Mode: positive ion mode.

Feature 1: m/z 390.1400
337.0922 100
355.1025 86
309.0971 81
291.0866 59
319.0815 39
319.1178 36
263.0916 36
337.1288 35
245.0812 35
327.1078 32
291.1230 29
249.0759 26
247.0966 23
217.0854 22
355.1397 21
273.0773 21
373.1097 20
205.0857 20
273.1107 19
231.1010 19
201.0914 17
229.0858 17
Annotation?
Tentative formulas, best first: C13H26N3NaO7P+ 0.49. Losses from the precursor: H2O + NH3 to 355.1025. RT 2.1 min.

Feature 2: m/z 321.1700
321.1703 100 precursor
289.1544 50
99.0442 43 C5H7O2+
303.1599 32 C18H23O4+ (loss of H2O)
121.0649 20 C8H9O+
119.0857 19 C9H11+
257.1265 18
257.1543 17 C17H21O2+ (loss of CH2O2 + H2O)
275.1643 16 C17H23O3+ (loss of CH2O2)
261.1482 16 C16H21O3+ (loss of C2H4O2)
145.1013 15
173.0963 15 C12H13O+ (loss of C6H12O4)
109.0649 15 C7H9O+
151.0757 14 C9H11O2+ (loss of C9H14O3)
285.1487 14 C18H21O3+ (loss of 2 H2O)
159.1170 14 C12H15+ (loss of C6H10O5)
243.1382 14 C16H19O2+ (loss of C2H6O3)
81.0702 14 C6H9+
187.1119 13 C13H15O+ (loss of C5H10O4)
303.1258 12
171.1168 12 C13H15+ (loss of C5H10O5)
159.0806 11 C11H11O+ (loss of C7H14O4)
Best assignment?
C18H25O5+; most likely C18H24O5 as [M+H]+. No structure assigned. Confidence 0.85. RT 5.7 min.

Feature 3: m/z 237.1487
195.0653 100
219.1379 100 C14H19O2+ (loss of H2O)
237.1481 99 precursor
175.0756 88 C11H11O2+ (loss of C3H10O)
177.1275 81 C12H17O+ (loss of C2H4O2)
191.1060 67 C12H15O2+ (loss of C2H6O)
219.0658 63
177.0910 62 C11H13O2+ (loss of C3H8O)
173.1327 48 C13H17+ (loss of CH2O2 + H2O)
219.1019 47
131.0857 45 C10H11+ (loss of C4H10O3)
191.1426 43 C13H19O+ (loss of CH2O2)
159.1171 40 C12H15+ (loss of C2H6O3)
149.0963 39 C10H13O+ (loss of C4H8O2)
145.1013 37
135.0806 33 C9H11O+ (loss of C5H10O2)
177.0549 33
107.0857 33 C8H11+ (loss of C6H10O3)
119.0857 31 C9H11+ (loss of C5H10O3)
105.0700 28 C8H9+ (loss of C6H12O3)
163.1119 28 C11H15O+ (loss of C3H6O2)
173.0962 27 C12H13O+ (loss of C2H8O2)
Annotation?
C14H21O3+; most likely C14H20O3 as [M+H]+. No structure assigned. Confidence 0.83. RT 5.8 min.

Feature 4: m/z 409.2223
121.0649 100 C8H9O+
95.0492 62 C6H7O+
169.0862 48 C9H13O3+
373.2017 43 C22H29O5+ (loss of 2 H2O)
131.0856 40 C10H11+
217.1226 38 C14H17O2+ (loss of C8H16O5)
149.0964 37 C10H13O+
151.0757 35 C9H11O2+
107.0857 31 C8H11+
93.0700 31 C7H9+
109.0649 31 C7H9O+
123.0805 28 C8H11O+
392.1745 27
99.0441 26 C5H7O2+
97.0649 25 C6H9O+
119.0856 25 C9H11+
81.0702 24 C6H9+
177.0908 24 C11H13O2+
161.0963 24 C11H13O+
145.1013 24
147.0807 24 C10H11O+
91.0544 24 C7H7+
What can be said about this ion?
C22H33O7+; most likely C22H32O7 as [M+H]+. No structure assigned. Confidence 0.86. RT 6.7 min.

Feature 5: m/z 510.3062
510.3072 100 precursor
107.0856 13 C8H11+
492.2351 13
95.0493 12 C6H7O+
457.2269 12
131.0858 12 C10H11+
475.2411 12
133.1012 12
119.0855 12 C9H11+
109.0648 11 C7H9O+
95.0857 11 C7H11+
101.0600 11 C5H9O2+
145.1012 11
121.1011 10
93.0699 10 C7H9+
135.0806 10 C9H11O+
155.1067 9 C9H15O2+
99.0444 9 C5H7O2+
91.0544 9 C7H7+
109.1013 9 C8H13+
81.0701 9 C6H9+
236.1494 8 C10H22NO5+
Annotation?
Best ion formula, uncertain: C27H44NO8+. Confidence 0.89. RT 7.2 min.

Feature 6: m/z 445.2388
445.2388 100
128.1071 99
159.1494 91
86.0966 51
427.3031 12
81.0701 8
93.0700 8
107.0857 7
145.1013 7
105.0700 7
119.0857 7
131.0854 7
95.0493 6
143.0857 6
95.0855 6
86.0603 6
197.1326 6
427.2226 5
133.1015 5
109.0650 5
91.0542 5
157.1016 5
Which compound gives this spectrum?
Low-mass fragments fit 159.1494 C8H19N2O+, 143.0857 C11H11+, 131.0854 C10H11+, 128.1071 C7H14NO+, 119.0857 C9H11+, 109.0650 C7H9O+, 107.0857 C8H11+, 105.0700 C8H9+, 95.0855 C7H11+, 95.0493 C6H7O+, 93.0700 C7H9+, 91.0542 C7H7+, 86.0966 C5H12N+, 86.0603 C4H8NO+, 81.0701 C6H9+. Possible markers: 86.0966 (leucine or isoleucine immonium). RT 7.2 min.

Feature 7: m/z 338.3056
157.1225 100 C9H17O2+ (loss of C12H23N)
338.3055 89 precursor
125.0962 79 C8H13O+
97.1013 48 C7H13+
138.1278 44 C9H16N+
268.2272 41 C16H30NO2+ (loss of C5H10)
321.1691 38
303.1592 36
168.1385 32 C10H18NO+ (loss of C11H22O)
238.2168 22 C15H28NO+ (loss of C6H12O)
270.2429 20 C16H32NO2+ (loss of C5H8)
84.0809 18 C5H10N+
275.1644 15
109.1014 15 C8H13+
170.1540 14 C10H20NO+ (loss of C11H20O)
85.0649 14 C5H9O+
114.0915 14 C6H12NO+
257.1539 13
83.0858 12 C6H11+
169.1224 11 C10H17O2+ (loss of C11H23N)
303.1953 11
173.0963 11
What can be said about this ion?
Best ion formula, uncertain: C21H40NO2+. Confidence 0.85. RT 7.7 min.

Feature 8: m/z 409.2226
391.2151 100
169.0863 97 C9H13O3+
195.1017 89 C11H15O3+
81.0701 83 C6H9+
149.0965 82 C10H13O+
151.0756 73 C9H11O2+
217.1226 70 C14H17O2+ (loss of C8H16O5)
177.0913 69 C11H13O2+
373.2017 69 C22H29O5+ (loss of 2 H2O)
97.0648 67 C6H9O+
79.0545 67 C6H7+
213.1122 64 C11H17O4+ (loss of C11H16O3)
107.0856 62 C8H11+
121.0649 62 C8H9O+
109.0650 56 C7H9O+
159.0807 55 C11H11O+
131.0855 55 C10H11+
95.0493 54 C6H7O+
147.0807 53 C10H11O+
123.0807 53 C8H11O+
119.0857 52 C9H11+
133.1013 51
Which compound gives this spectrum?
C22H33O7+; most likely C22H32O7 as [M+H]+. No structure assigned. Confidence 0.98. RT 8.3 min.

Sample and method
Source given for the study: Ocean Environmental Samples
MS platform: Q Exactive
Method: Q Exactive
Dataset: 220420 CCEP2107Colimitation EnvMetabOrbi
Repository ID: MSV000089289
